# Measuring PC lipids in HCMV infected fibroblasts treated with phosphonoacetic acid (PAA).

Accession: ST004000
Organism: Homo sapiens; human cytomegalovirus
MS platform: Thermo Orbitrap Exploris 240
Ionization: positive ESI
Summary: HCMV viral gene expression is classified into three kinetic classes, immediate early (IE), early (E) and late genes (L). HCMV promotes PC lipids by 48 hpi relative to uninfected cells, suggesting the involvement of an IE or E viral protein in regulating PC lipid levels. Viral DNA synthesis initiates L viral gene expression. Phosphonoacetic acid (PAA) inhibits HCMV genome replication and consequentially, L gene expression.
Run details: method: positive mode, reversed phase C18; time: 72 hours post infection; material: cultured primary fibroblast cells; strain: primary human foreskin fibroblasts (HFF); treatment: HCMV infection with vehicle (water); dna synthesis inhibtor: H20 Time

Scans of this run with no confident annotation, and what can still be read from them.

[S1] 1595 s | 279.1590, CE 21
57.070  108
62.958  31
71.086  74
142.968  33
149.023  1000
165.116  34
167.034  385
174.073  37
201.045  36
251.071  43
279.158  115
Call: [M+H]+ of C16H22O4; best candidate, uncertain: MEHP, CCCCC(CC)COC(=O)c1ccccc1C(=O)O. Class: Benzene and substituted derivatives.
Chance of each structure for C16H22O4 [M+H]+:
- MEHP, CCCCC(CC)COC(=O)c1ccccc1C(=O)O, p=0.66
- Octyl hydrogen phthalate, CCCCCCCCOC(=O)c1ccccc1C(=O)O, p=0.04
- something else, p=0.30
Fragment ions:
- 57.070 C4H9+
- 71.086 C5H11+
- 149.023 C8H5O3+
- 167.034 C8H7O4+
- 279.158 C16H23O4+ precursor

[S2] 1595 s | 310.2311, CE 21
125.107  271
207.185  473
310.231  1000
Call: [M+H]+ of C17H31N3S; best candidate, uncertain: N,N'-dicyclohexylthiomorpholine-4-carboximidamide, C1CCC(N=C(NC2CCCCC2)N2CCSCC2)CC1.
Chance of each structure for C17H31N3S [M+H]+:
- N,N'-dicyclohexylthiomorpholine-4-carboximidamide, C1CCC(N=C(NC2CCCCC2)N2CCSCC2)CC1, p=0.57
- something else, p=0.43
Fragment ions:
- 125.107 C7H13N2+
- 207.185 C13H23N2+
- 310.231 C17H32N3S+ precursor

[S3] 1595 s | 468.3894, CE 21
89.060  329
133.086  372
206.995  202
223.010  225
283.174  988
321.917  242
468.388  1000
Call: C24H54NO7+; most likely C24H50O7 as [M+NH4]+. No structure assigned. Class: Organooxygen compounds.
Chance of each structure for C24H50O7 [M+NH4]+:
- Hexaethylene glycol monododecyl ether, CCCCCCCCCCCCOCCOCCOCCOCCOCCOCCO, p=0.14
- CCCCCCCCCCC(C)OCCOCCOCCOCCOCCOCCO (in silico), p=0.10
- CC(C)CC(C)CC(CC(C)C)OCCOCCOCCOCCOCCOCCO, p=0.05
- something else, p=0.71
Fragment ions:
- 283.174 C12H27O7+
- 468.388 C24H54NO7+ precursor

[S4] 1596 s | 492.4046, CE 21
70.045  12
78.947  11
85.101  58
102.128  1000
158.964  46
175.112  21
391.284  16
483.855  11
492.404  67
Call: [M+H]+ of C30H53NO4; best candidate, uncertain: CCCCCCNC(=O)CCC(C)C1CCC2C3C(O)CC4CC(O)CCC4(C)C3CC(O)C12C.
Chance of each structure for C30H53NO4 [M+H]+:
- CCCCCCNC(=O)CCC(C)C1CCC2C3C(O)CC4CC(O)CCC4(C)C3CC(O)C12C, p=0.51
- CCCCCCNC(=O)CCC(C)C1CCC2C3C(O)C(O)C4CC(O)CCC4(C)C3CCC12C (in silico), p=0.04
- something else, p=0.45
Fragment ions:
- 85.101 C6H13+
- 102.128 C6H16N+
- 492.404 C30H54NO4+ precursor

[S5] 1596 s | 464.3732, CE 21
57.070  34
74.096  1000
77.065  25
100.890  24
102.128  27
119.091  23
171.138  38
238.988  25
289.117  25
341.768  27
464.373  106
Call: Ion formula probably C28H50NO4+.
Fragment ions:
- 74.096 C4H12N+
- 464.373 C28H50NO4+ precursor

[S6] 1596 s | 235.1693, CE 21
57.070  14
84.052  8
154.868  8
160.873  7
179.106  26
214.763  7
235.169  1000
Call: Ion formula probably C15H23O2+.
Chance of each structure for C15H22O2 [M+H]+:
- 3,5-Di-tert-butylsalicylaldehyde, CC(C)(C)c1cc(C=O)c(O)c(C(C)(C)C)c1, p=0.16
- 3,5-Ditert-butyl-4-hydroxybenzaldehyde, CC(C)(C)c1cc(C=O)cc(C(C)(C)C)c1O, p=0.09
- something else, p=0.75
Fragment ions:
- 57.070 C4H9+
- 179.106 C11H15O2+ (loss of C4H8)
- 235.169 C15H23O2+ precursor

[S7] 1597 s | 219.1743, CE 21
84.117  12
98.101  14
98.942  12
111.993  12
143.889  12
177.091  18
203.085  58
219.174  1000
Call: Ion formula probably C15H23O+. This scan alone may not settle the call.

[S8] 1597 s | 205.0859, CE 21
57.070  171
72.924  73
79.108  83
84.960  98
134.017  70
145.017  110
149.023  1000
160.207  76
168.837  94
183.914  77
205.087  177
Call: Composition C12H13O3+; not identified further.
Chance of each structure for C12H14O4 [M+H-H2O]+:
- Diethyl phthalate, CCOC(=O)c1ccccc1C(=O)OCC, p=0.30
- Monobutyl phthalate, CCCCOC(=O)c1ccccc1C(=O)O, p=0.05
- something else, p=0.65
Fragment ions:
- 57.070 C4H9+
- 149.023 C8H5O3+ (loss of C4H8)
- 205.087 C12H13O3+ precursor

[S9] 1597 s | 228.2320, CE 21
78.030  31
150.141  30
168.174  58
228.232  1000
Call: Ion formula probably C14H30NO+.

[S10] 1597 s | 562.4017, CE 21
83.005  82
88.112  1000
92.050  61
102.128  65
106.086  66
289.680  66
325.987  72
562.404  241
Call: Tentative formulas, best first: C33H57NO4P+, score 0.48.

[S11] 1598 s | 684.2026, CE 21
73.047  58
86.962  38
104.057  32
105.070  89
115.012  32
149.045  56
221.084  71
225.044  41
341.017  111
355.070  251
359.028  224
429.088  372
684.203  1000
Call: Likely siloxane background ion.

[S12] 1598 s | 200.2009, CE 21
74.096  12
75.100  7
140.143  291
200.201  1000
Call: C12H26NO+; most likely C12H25NO as [M+H]+. No structure assigned.
Fragment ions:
- 74.096 C4H12N+
- 140.143 C9H18N+ (loss of C3H8O)
- 200.201 C12H26NO+ precursor

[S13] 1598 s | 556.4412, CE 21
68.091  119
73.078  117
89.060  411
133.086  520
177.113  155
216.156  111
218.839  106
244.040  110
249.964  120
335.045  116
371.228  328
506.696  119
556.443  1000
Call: Likely Octaethylene glycol monododecyl ether, CCCCCCCCCCCCOCCOCCOCCOCCOCCOCCOCCOCCO or a close isomer (C28H58O9, [M+NH4]+). Class: Organooxygen compounds.
Chance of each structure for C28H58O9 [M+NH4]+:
- Octaethylene glycol monododecyl ether, CCCCCCCCCCCCOCCOCCOCCOCCOCCOCCOCCOCCO, p=0.71
- something else, p=0.29
Fragment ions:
- 89.060 C4H9O2+
- 133.086 C6H13O3+
- 177.113 C8H17O4+
- 371.228 C16H35O9+
- 556.443 C28H62NO9+ precursor

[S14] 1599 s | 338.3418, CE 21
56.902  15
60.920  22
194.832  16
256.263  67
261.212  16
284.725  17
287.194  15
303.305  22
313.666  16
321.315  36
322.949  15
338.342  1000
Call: Ion formula probably C22H44NO+.

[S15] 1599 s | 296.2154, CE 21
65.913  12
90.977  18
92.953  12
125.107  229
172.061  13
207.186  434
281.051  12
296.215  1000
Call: Tentative formulas, best first: C16H30N3S+, score 0.66. Assuming C16H30N3S+: peaks explained: 207.186 C13H23N2+, 125.107 C7H13N2+.

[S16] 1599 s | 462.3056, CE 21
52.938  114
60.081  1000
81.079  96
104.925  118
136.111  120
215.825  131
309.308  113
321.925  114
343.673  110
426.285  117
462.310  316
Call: Neutral losses: 2 H2O to 426.285. Tentative formulas, best first: C23H44NO8+, score 0.09.

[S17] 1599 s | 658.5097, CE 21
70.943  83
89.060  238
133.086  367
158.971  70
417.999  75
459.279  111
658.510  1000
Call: C33H72NO11+; most likely C33H68O11 as [M+NH4]+. No structure assigned. Class: Organooxygen compounds.
Chance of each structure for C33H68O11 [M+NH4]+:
- C13-Alcohol-10-ethoxylate, CCCCCCCCCCCCCOCCOCCOCCOCCOCCOCCOCCOCCOCCOCCO, p=0.20
- CCCCCCCCCCCC(C)OCCOCCOCCOCCOCCOCCOCCOCCOCCOCCO, p=0.20
- CC(C)CCCCCCCCCCOCCOCCOCCOCCOCCOCCOCCOCCOCCOCCO, p=0.05
- something else, p=0.55
Fragment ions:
- 89.060 C4H9O2+
- 133.086 C6H13O3+
- 459.279 C20H43O11+
- 658.510 C33H72NO11+ precursor

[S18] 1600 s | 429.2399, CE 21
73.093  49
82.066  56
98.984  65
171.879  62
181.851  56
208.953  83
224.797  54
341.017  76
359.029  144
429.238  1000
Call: Likely siloxane background ion. This scan alone may not settle the call.

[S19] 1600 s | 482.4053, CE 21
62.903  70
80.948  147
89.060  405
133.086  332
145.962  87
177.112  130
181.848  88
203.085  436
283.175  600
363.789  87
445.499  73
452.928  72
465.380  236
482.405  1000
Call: Tentatively CCCCCCCCCCCCCOCCOCCOCCOCCOCCOCCO or a related isomer (C25H52O7, [M+NH4]+). Class: Organooxygen compounds.
Chance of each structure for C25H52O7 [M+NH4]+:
- CCCCCCCCCCCCCOCCOCCOCCOCCOCCOCCO, p=0.23
- something else, p=0.77
Fragment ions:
- 283.175 C12H27O7+
- 482.405 C25H56NO7+ precursor

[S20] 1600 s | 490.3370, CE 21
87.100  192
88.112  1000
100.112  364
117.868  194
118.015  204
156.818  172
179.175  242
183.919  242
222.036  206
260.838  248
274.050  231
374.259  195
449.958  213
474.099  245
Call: No annotation.

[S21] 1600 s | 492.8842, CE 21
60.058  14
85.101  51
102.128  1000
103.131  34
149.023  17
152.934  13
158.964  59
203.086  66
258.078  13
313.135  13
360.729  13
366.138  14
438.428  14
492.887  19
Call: Unassigned. The spectrum may be mixed.

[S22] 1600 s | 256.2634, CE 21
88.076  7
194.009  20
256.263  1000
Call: Ion formula probably C16H34NO+. This scan alone may not settle the call.

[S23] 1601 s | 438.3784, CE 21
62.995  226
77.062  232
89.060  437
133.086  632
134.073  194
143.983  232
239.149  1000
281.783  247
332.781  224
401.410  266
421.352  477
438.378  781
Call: C23H52NO6+; most likely C23H48O6 as [M+NH4]+. No structure assigned. Class: Organooxygen compounds.
Chance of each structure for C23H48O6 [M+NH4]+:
- 2-[2-[2-[2-(2-tridecoxyethoxy)ethoxy]ethoxy]ethoxy]ethanol, CCCCCCCCCCCCCOCCOCCOCCOCCOCCO, p=0.25
- something else, p=0.75
Fragment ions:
- 134.073 C9H10O+•
- 239.149 C10H23O6+
- 421.352 C23H49O6+ (loss of NH3)
- 438.378 C23H52NO6+ precursor

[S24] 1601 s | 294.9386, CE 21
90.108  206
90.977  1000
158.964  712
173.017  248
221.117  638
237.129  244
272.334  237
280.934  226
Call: Probably not a sample metabolite as such: salt cluster ion, C4H4O8Na5+.

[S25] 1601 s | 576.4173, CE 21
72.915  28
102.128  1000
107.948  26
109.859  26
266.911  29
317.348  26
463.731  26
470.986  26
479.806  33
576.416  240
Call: Tentative formulas, best first: C34H59NO4P+, score 0.33.

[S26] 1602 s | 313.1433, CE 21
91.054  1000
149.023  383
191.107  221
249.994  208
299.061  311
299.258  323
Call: Likely Benzyl butyl phthalate, CCCCOC(=O)c1ccccc1C(=O)OCc1ccccc1 or a close isomer (C19H20O4, [M+H]+). Class: Benzene and substituted derivatives.
Chance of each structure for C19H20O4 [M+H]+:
- Benzyl butyl phthalate, CCCCOC(=O)c1ccccc1C(=O)OCc1ccccc1, p=0.82
- something else, p=0.18
Fragment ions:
- 91.054 C7H7+
- 149.023 C8H5O3+
- 191.107 C12H15O2+

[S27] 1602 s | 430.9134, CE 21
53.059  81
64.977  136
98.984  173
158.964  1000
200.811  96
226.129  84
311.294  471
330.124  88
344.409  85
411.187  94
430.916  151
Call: Likely inorganic or metal-containing ion. The spectrum may be mixed.

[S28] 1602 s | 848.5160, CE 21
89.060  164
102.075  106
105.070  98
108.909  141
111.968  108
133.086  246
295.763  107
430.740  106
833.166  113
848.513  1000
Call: Ion formula probably C46H74NO13+. This scan alone may not settle the call.

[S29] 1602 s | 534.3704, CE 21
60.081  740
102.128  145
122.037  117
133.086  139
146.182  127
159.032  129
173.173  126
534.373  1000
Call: No confident match or formula.
